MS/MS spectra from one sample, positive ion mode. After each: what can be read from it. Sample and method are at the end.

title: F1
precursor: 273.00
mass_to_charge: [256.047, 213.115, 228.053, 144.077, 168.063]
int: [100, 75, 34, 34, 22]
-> Reads as inorganic or metal-containing ion. A better scan would help confirm this. Estimated probability 0.78. tR 3.8 min.

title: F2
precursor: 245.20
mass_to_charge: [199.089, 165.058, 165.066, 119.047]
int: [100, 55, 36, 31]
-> Reads as inorganic or metal-containing ion. A better scan would help confirm this. Estimated probability 0.78. tR 3.7 min.

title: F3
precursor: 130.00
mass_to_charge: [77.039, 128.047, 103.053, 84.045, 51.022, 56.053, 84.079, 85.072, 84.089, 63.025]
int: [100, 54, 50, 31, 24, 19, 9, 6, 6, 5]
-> Reads as inorganic or metal-containing ion. A better scan would help confirm this. Estimated probability 0.78. tR 3.7 min.

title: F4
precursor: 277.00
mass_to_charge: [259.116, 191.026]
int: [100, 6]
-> Reads as inorganic or metal-containing ion. A better scan would help confirm this. Estimated probability 0.78. tR 3.7 min.

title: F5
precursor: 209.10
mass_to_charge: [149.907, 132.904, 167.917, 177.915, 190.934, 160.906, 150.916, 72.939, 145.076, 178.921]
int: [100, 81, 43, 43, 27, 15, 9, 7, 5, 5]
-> Reads as inorganic or metal-containing ion. Estimated probability 0.80. tR 3.7 min.

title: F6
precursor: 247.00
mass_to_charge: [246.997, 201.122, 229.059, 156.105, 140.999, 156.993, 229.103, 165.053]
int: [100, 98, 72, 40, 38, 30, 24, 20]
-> Reads as inorganic or metal-containing ion. A better scan would help confirm this. Estimated probability 0.78. tR 3.8 min.

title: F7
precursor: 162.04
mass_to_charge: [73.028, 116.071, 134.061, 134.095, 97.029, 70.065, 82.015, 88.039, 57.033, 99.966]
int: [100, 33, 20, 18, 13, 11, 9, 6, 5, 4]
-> Fragments with one fitting formula: 97.029 C5H5O2+, 73.028 C3H5O2+. tR 3.8 min.

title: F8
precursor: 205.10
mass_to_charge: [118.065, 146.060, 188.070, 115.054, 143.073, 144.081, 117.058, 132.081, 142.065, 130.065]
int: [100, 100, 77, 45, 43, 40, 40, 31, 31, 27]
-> Fragments with one fitting formula: 115.054 C9H7+. tR 3.7 min.

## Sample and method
Source: Mus musculus
Mass spectrometer: ABI Sciex 5600 TripleTOF
Study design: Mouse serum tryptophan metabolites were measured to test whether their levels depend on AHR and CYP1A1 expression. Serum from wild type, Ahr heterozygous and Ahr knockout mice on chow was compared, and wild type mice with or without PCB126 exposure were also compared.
Treatment: none (chow diet)
Genotype: Ahr knockout (Ahr-/-)
Material: serum
Run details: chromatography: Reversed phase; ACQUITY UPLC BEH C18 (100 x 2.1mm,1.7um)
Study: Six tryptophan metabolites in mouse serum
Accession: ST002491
